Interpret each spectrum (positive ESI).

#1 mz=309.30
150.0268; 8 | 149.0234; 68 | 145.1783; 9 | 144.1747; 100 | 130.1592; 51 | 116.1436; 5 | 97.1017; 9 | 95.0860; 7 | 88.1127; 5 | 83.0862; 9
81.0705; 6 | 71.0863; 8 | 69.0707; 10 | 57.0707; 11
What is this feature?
Fragments with one fitting formula: 144.1747 C9H22N+, 130.1592 C8H20N+, 116.1436 C7H18N+, 97.1017 C7H13+, 95.0860 C7H11+, 88.1127 C5H14N+, 83.0862 C6H11+, 81.0705 C6H9+, 71.0863 C5H11+, 69.0707 C5H9+, 57.0707 C4H9+. Formula: undetermined. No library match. Retention 4034 s.

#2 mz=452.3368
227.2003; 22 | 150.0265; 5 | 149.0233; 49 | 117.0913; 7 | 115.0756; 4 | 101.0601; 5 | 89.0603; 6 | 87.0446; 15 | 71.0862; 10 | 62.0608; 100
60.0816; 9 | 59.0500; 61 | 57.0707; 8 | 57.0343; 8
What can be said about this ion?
Fragments with one fitting formula: 117.0913 C6H13O2+, 101.0601 C5H9O2+, 89.0603 C4H9O2+, 87.0446 C4H7O2+, 71.0862 C5H11+, 62.0608 C2H8NO+, 60.0816 C3H10N+, 59.0500 C3H7O+, 57.0343 C3H5O+. Formula: undetermined. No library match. Retention 4034 s.

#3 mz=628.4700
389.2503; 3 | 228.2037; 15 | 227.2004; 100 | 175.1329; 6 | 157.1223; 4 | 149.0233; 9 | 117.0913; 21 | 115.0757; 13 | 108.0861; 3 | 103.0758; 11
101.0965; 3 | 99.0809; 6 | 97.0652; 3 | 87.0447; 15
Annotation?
Fragments with one fitting formula: 117.0913 C6H13O2+, 115.0757 C6H11O2+, 103.0758 C5H11O2+, 99.0809 C6H11O+, 87.0447 C4H7O2+. Formula: undetermined. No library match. Retention 4034 s.

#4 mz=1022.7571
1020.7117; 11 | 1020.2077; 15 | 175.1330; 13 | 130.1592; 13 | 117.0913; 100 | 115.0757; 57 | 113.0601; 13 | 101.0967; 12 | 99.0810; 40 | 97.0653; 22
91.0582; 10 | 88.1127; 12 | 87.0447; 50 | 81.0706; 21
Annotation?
Fragments with one fitting formula: 130.1592 C8H20N+, 117.0913 C6H13O2+, 115.0757 C6H11O2+, 113.0601 C6H9O2+, 101.0967 C6H13O+, 99.0810 C6H11O+, 97.0653 C6H9O+, 88.1127 C5H14N+, 87.0447 C4H7O2+, 81.0706 C6H9+. Formula: undetermined. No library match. Retention 4039 s.

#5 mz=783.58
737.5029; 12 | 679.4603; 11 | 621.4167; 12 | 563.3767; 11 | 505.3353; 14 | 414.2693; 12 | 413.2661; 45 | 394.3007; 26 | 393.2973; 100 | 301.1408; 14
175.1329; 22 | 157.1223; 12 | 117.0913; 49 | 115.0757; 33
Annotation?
Fragments with one fitting formula: 117.0913 C6H13O2+, 115.0757 C6H11O2+. Formula: undetermined. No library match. Retention 4041 s.

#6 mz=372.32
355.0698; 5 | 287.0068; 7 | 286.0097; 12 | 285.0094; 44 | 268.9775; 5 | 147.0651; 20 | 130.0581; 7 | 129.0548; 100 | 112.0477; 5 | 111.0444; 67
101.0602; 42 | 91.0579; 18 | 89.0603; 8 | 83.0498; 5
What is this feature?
Fragments with one fitting formula: 129.0548 C6H9O3+, 111.0444 C6H7O2+, 101.0602 C5H9O2+, 89.0603 C4H9O2+. Formula: undetermined. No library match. Retention 4041 s.

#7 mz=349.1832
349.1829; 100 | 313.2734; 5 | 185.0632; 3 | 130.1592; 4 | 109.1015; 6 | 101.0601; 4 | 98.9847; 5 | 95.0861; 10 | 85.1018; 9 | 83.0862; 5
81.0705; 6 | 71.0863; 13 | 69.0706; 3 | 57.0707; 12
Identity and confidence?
Fragments with one fitting formula: 130.1592 C8H20N+, 109.1015 C8H13+, 101.0601 C5H9O2+, 95.0861 C7H11+, 85.1018 C6H13+, 83.0862 C6H11+, 81.0705 C6H9+, 71.0863 C5H11+, 69.0706 C5H9+, 57.0707 C4H9+. Formula: undetermined. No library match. Retention 4044 s.

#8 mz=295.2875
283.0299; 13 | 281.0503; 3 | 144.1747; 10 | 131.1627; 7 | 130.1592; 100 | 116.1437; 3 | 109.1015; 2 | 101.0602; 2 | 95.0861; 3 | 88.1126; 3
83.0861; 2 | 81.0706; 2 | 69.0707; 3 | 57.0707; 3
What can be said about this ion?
Fragments with one fitting formula: 144.1747 C9H22N+, 130.1592 C8H20N+. Formula: undetermined. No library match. Retention 4045 s.

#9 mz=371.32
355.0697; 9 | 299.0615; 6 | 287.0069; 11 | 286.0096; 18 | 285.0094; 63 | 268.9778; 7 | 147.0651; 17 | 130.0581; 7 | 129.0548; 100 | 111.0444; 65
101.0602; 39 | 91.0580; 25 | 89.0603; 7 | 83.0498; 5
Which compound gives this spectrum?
Fragments with one fitting formula: 129.0548 C6H9O3+, 111.0444 C6H7O2+, 101.0602 C5H9O2+, 89.0603 C4H9O2+. Formula: undetermined. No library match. Retention 4050 s.

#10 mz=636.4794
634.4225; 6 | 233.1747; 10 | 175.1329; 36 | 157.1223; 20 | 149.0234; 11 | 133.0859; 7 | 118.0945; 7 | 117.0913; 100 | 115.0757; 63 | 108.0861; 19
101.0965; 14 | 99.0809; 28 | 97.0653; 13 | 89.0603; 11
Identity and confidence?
Fragments with one fitting formula: 117.0913 C6H13O2+, 115.0757 C6H11O2+, 101.0965 C6H13O+, 99.0809 C6H11O+, 97.0653 C6H9O+, 89.0603 C4H9O2+. Formula: undetermined. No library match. Retention 4053 s.

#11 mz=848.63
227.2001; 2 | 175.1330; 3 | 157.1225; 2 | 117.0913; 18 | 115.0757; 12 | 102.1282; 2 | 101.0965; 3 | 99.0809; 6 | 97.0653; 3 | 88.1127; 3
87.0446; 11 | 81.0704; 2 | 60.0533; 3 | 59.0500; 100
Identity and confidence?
Fragments with one fitting formula: 117.0913 C6H13O2+, 115.0757 C6H11O2+, 99.0809 C6H11O+, 87.0446 C4H7O2+, 59.0500 C3H7O+. Formula: undetermined. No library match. Retention 4054 s.

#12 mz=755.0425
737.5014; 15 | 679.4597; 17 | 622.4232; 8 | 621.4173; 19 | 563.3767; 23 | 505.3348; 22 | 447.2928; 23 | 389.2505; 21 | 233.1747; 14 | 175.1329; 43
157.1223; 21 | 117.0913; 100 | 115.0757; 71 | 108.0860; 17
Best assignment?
Fragments with one fitting formula: 117.0913 C6H13O2+, 115.0757 C6H11O2+. Formula: undetermined. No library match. Retention 4055 s.

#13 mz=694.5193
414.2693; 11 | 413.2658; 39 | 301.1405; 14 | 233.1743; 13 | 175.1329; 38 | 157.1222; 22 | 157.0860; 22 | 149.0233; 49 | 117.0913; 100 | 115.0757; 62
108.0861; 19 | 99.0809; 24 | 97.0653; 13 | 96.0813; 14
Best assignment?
Fragments with one fitting formula: 117.0913 C6H13O2+, 115.0757 C6H11O2+, 99.0809 C6H11O+, 97.0653 C6H9O+, 96.0813 C6H10N+. Formula: undetermined. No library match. Retention 4056 s.

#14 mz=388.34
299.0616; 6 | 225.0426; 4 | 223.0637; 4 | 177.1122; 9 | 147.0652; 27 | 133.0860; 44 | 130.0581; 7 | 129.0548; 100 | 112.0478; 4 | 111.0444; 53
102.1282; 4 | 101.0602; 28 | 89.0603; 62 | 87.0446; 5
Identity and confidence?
Fragments with one fitting formula: 129.0548 C6H9O3+, 111.0444 C6H7O2+, 101.0602 C5H9O2+, 89.0603 C4H9O2+. Formula: undetermined. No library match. Retention 4057 s.

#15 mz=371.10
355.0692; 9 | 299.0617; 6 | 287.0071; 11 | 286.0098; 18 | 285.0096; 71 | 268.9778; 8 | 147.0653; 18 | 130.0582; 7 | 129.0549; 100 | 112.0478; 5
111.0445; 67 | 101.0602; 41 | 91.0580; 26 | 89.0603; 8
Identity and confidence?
Fragments with one fitting formula: 129.0549 C6H9O3+, 111.0445 C6H7O2+, 101.0602 C5H9O2+, 89.0603 C4H9O2+. Formula: undetermined. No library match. Retention 4058 s.

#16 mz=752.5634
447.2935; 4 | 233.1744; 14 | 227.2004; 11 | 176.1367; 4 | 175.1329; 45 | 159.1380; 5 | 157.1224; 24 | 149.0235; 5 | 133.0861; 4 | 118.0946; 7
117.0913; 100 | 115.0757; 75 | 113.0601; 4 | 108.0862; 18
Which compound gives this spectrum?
Fragments with one fitting formula: 117.0913 C6H13O2+, 115.0757 C6H11O2+. Formula: undetermined. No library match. Retention 4059 s.

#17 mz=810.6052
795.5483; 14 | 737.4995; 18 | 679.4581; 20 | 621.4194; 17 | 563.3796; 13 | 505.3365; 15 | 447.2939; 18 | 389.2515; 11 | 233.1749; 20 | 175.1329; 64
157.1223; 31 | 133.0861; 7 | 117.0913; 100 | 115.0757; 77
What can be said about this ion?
Fragments with one fitting formula: 117.0913 C6H13O2+, 115.0757 C6H11O2+. Formula: undetermined. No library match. Retention 4060 s.

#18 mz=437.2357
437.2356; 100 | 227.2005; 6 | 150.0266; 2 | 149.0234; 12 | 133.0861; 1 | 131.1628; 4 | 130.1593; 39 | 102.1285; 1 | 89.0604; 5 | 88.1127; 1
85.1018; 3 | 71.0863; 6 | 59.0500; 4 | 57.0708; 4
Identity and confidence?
Fragments with one fitting formula: 130.1593 C8H20N+, 89.0604 C4H9O2+, 85.1018 C6H13+, 71.0863 C5H11+. Formula: undetermined. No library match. Retention 4061 s.

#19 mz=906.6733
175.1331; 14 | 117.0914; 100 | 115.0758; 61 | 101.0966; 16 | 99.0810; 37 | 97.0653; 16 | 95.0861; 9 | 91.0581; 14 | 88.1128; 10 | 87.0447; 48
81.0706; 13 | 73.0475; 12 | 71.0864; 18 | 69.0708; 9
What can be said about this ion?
Fragments with one fitting formula: 117.0914 C6H13O2+, 115.0758 C6H11O2+, 101.0966 C6H13O+, 99.0810 C6H11O+, 97.0653 C6H9O+, 95.0861 C7H11+, 88.1128 C5H14N+, 87.0447 C4H7O2+, 81.0706 C6H9+, 71.0864 C5H11+, 69.0708 C5H9+. Formula: undetermined. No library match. Retention 4061 s.

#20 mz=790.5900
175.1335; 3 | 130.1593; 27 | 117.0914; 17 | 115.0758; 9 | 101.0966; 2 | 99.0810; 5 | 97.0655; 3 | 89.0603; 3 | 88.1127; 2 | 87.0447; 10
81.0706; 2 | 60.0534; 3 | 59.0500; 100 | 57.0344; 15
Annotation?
Fragments with one fitting formula: 130.1593 C8H20N+, 117.0914 C6H13O2+, 115.0758 C6H11O2+, 99.0810 C6H11O+, 87.0447 C4H7O2+, 59.0500 C3H7O+. Formula: undetermined. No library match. Retention 4061 s.

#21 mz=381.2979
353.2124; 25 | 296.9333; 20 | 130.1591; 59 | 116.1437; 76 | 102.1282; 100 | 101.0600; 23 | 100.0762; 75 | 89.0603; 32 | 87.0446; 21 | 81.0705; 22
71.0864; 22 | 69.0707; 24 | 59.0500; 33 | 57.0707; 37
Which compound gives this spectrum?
Fragments with one fitting formula: 130.1591 C8H20N+, 116.1437 C7H18N+, 102.1282 C6H16N+, 101.0600 C5H9O2+, 100.0762 C5H10NO+, 89.0603 C4H9O2+, 87.0446 C4H7O2+, 81.0705 C6H9+, 71.0864 C5H11+, 69.0707 C5H9+, 59.0500 C3H7O+, 57.0707 C4H9+. Formula: undetermined. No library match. Retention 4061 s.

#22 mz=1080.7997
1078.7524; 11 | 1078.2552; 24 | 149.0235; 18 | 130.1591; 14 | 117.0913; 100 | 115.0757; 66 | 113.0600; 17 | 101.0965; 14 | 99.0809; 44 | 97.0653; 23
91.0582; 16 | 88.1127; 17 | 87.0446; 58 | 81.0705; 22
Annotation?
Fragments with one fitting formula: 130.1591 C8H20N+, 117.0913 C6H13O2+, 115.0757 C6H11O2+, 113.0600 C6H9O2+, 101.0965 C6H13O+, 99.0809 C6H11O+, 97.0653 C6H9O+, 88.1127 C5H14N+, 87.0446 C4H7O2+, 81.0705 C6H9+. Formula: undetermined. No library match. Retention 4064 s.

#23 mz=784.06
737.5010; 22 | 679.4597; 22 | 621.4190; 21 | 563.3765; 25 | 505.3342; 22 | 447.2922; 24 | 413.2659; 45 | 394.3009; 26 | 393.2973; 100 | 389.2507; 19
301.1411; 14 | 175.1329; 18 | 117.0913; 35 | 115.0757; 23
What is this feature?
Fragments with one fitting formula: 117.0913 C6H13O2+, 115.0757 C6H11O2+. Formula: undetermined. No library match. Retention 4066 s.

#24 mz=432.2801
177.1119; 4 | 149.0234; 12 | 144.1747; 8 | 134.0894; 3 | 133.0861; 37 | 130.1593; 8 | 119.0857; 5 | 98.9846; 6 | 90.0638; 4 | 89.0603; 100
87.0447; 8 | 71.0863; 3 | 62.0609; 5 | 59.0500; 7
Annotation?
Fragments with one fitting formula: 144.1747 C9H22N+, 130.1593 C8H20N+, 89.0603 C4H9O2+, 87.0447 C4H7O2+, 59.0500 C3H7O+. Formula: undetermined. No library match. Retention 4068 s.

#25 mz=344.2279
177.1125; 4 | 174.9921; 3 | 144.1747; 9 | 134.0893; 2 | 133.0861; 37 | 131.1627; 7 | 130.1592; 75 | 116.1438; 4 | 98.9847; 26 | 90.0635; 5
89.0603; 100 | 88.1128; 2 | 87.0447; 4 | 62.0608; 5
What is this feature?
Fragments with one fitting formula: 130.1592 C8H20N+, 89.0603 C4H9O2+. Formula: undetermined. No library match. Retention 4069 s.

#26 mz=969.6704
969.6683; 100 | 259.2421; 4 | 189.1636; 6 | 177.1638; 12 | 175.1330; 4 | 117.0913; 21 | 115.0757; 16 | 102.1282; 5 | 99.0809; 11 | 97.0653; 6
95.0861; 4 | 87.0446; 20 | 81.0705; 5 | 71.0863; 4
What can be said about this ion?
Fragments with one fitting formula: 117.0913 C6H13O2+, 115.0757 C6H11O2+, 102.1282 C6H16N+, 99.0809 C6H11O+, 97.0653 C6H9O+, 95.0861 C7H11+, 87.0446 C4H7O2+, 81.0705 C6H9+, 71.0863 C5H11+. Formula: undetermined. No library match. Retention 4069 s.

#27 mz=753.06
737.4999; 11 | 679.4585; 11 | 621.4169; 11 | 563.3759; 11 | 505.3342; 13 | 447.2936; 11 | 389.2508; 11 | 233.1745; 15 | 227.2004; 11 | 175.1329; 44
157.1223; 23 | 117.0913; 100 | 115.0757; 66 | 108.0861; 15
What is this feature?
Fragments with one fitting formula: 117.0913 C6H13O2+, 115.0757 C6H11O2+. Formula: undetermined. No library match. Retention 4069 s.

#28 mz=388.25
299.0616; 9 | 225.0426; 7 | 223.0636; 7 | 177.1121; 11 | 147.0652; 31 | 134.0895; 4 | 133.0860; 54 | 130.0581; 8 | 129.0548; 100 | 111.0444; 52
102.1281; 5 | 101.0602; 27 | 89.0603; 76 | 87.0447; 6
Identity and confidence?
Fragments with one fitting formula: 129.0548 C6H9O3+, 111.0444 C6H7O2+, 101.0602 C5H9O2+, 89.0603 C4H9O2+, 87.0447 C4H7O2+. Formula: undetermined. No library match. Retention 4073 s.

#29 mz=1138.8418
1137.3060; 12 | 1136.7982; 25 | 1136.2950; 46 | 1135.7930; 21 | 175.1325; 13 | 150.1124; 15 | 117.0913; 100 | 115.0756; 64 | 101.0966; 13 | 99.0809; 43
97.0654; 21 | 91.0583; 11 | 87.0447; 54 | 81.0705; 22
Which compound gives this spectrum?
Fragments with one fitting formula: 117.0913 C6H13O2+, 115.0756 C6H11O2+, 101.0966 C6H13O+, 99.0809 C6H11O+, 97.0654 C6H9O+, 87.0447 C4H7O2+, 81.0705 C6H9+. Formula: undetermined. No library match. Retention 4074 s.

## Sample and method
Source: Entotheonella (enriched from Theonella swinhoei)
Instrument: Q Exactive
Title: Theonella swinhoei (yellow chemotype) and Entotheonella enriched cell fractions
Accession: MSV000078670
